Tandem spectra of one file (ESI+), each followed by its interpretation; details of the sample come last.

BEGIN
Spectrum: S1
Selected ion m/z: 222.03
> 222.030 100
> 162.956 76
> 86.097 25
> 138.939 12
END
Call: Likely inorganic or metal-containing ion. Retention 863 s.

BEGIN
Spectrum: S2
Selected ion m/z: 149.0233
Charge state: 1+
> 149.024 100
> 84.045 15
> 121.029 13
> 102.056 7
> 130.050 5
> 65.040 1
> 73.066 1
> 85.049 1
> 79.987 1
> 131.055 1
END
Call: Small ions: 102.056 C4H8NO2+, 84.045 C4H6NO+, 65.040 C5H5+. Often a marker: 84.045 (glutamate or glutamine fragment); isomers are possible. No formula scored well. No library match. Retention 863 s.

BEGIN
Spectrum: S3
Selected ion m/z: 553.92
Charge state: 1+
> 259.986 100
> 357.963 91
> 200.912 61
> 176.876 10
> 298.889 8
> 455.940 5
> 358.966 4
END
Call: Likely inorganic or metal-containing ion. Retention 864 s.

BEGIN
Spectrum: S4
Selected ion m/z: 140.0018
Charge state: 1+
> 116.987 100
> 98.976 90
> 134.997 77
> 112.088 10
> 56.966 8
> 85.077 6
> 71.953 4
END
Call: Likely inorganic or metal-containing ion. Retention 871 s.

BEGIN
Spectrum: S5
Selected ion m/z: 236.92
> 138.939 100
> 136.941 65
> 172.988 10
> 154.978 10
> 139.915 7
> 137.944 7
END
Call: Likely inorganic or metal-containing ion. Retention 877 s.

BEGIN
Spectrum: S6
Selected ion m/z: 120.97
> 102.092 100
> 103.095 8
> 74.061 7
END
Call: No formula scored well. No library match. Retention 880 s.

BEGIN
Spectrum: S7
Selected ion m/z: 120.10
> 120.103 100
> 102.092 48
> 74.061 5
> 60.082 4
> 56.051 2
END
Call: Small ions: 74.061 C3H8NO+. No formula scored well. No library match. Retention 882 s.

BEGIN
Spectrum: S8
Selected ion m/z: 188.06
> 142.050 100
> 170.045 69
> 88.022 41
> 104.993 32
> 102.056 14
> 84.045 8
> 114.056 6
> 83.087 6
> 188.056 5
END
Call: Small ions: 84.045 C4H6NO+, 83.087 C6H11+. No formula scored well. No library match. Retention 885 s.

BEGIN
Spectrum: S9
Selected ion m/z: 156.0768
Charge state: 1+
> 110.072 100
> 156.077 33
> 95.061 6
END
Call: Small ions: 95.061 C5H7N2+. No formula scored well. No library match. Retention 885 s.

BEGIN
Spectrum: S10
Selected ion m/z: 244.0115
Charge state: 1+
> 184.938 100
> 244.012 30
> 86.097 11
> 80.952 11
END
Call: No formula scored well. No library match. Retention 886 s.

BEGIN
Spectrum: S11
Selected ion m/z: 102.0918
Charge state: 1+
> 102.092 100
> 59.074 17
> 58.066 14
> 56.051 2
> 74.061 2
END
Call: Small ions: 74.061 C3H8NO+, 56.051 C3H6N+. No formula scored well. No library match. Retention 887 s.

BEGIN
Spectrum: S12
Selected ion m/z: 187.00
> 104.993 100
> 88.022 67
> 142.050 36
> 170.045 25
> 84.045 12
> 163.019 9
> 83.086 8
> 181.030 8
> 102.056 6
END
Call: No formula scored well. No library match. Retention 887 s.

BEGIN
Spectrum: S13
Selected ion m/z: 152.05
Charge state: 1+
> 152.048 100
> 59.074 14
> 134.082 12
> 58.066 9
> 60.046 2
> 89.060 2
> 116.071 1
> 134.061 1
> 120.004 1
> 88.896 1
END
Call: Small ions: 89.060 C4H9O2+, 60.046 C2H6NO+, 58.066 C3H8N+. No formula scored well. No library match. Retention 892 s.

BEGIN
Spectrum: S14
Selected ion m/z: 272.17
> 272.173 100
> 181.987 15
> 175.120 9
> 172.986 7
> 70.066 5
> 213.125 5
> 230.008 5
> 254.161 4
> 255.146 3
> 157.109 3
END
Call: Small ions: 70.066 C4H8N+. Often a marker: 70.066 (proline immonium); isomers are possible. No formula scored well. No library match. Retention 892 s.

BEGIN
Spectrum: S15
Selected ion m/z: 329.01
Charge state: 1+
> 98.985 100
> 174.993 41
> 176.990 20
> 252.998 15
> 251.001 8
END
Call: No formula scored well. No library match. Retention 898 s.

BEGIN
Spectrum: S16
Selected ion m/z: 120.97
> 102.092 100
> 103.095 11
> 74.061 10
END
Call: No formula scored well. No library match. Retention 902 s.

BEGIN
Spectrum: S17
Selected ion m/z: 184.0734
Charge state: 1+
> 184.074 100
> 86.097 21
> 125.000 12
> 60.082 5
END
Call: Small ions: 86.097 C5H12N+, 60.082 C3H10N+. No formula scored well. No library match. Retention 906 s.

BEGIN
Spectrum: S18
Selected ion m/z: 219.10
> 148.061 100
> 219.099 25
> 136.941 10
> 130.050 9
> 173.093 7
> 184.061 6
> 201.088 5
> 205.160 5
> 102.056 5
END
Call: Small ions: 173.093 C7H13N2O3+, 130.050 C5H8NO3+. No formula scored well. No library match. Retention 909 s.

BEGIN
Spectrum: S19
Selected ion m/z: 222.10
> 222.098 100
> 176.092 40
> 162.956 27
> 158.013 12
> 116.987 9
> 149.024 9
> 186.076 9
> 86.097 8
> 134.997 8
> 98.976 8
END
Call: Small ions: 86.097 C5H12N+. Often a marker: 86.097 (leucine or isoleucine immonium); isomers are possible. No formula scored well. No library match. Retention 911 s.

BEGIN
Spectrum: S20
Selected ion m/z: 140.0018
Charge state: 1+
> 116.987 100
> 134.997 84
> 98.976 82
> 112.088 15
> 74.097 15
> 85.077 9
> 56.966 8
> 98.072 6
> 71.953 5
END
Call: Likely inorganic or metal-containing ion. Retention 915 s.

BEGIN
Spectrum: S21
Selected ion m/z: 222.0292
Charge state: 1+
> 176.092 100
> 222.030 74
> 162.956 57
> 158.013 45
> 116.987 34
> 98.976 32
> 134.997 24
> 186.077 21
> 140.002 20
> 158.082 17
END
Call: No formula scored well. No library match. Retention 916 s.

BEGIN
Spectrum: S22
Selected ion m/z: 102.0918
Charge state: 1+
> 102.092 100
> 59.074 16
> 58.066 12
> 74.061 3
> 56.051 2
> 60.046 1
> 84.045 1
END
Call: Small ions: 74.061 C3H8NO+, 58.066 C3H8N+, 56.051 C3H6N+. No formula scored well. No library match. Retention 919 s.

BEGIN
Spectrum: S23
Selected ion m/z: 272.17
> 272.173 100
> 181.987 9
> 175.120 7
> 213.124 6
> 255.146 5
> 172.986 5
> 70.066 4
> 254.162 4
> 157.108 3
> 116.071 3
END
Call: Small ions: 157.108 C6H13N4O+, 116.071 C5H10NO2+, 70.066 C4H8N+. Often a marker: 70.066 (proline immonium); isomers are possible. No formula scored well. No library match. Retention 925 s.

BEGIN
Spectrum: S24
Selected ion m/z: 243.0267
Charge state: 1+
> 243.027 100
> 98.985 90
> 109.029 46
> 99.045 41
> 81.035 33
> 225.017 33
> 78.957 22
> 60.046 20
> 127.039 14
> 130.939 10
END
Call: Small ions: 109.029 C6H5O2+, 99.045 C5H7O2+, 81.035 C5H5O+. No formula scored well. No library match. Retention 926 s.

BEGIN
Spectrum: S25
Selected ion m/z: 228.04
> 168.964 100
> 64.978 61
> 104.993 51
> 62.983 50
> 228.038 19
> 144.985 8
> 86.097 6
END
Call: Likely inorganic or metal-containing ion. Retention 930 s.

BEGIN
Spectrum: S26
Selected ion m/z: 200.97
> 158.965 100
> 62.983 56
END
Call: Likely inorganic or metal-containing ion. Retention 943 s.

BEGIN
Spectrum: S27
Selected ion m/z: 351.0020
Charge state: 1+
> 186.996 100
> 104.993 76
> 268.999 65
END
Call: Probably not a sample metabolite as such: salt cluster ion, C8H12O8Na5+. Retention 950 s.

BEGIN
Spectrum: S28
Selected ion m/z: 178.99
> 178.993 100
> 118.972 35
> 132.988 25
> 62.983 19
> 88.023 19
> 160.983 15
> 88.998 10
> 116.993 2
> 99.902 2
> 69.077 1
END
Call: Likely inorganic or metal-containing ion. Retention 952 s.

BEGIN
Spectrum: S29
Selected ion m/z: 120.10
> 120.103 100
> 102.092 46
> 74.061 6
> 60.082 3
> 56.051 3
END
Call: Small ions: 74.061 C3H8NO+. No formula scored well. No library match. Retention 958 s.

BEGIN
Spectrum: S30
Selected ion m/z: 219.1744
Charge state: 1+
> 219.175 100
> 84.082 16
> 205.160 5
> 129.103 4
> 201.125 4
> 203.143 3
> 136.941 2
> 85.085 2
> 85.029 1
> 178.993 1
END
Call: No formula scored well. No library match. Retention 969 s.

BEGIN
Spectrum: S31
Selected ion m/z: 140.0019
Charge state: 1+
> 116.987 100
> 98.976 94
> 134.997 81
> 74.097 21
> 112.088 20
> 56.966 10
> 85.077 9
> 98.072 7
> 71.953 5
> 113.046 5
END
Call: Likely inorganic or metal-containing ion. Retention 969 s.

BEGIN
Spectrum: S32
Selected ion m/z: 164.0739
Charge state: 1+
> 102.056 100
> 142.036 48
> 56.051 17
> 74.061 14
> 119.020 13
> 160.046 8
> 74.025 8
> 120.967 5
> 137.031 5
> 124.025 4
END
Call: Small ions: 102.056 C4H8NO2+, 74.061 C3H8NO+, 74.025 C2H4NO2+. No formula scored well. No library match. Retention 986 s.

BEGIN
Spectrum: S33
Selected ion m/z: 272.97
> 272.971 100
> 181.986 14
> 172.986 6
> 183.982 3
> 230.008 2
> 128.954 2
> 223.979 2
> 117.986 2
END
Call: Likely inorganic or metal-containing ion. Retention 995 s.

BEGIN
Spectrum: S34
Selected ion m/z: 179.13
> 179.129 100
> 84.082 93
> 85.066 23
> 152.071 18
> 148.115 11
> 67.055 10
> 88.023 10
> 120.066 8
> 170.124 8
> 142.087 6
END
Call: Small ions: 84.082 C5H10N+. Often a marker: 84.082 (lysine or pipecolate immonium); isomers are possible. No formula scored well. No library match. Retention 999 s.

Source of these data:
Species: Avena barbata
Mass spectrometer: Q Exactive
Preparation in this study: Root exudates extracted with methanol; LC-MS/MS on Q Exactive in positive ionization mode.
Material: root exudate
Extract: methanol
Setting: hydroponic culture
Time: 9 weeks
Method: positive mode, MS/MS, Q Exactive
Title: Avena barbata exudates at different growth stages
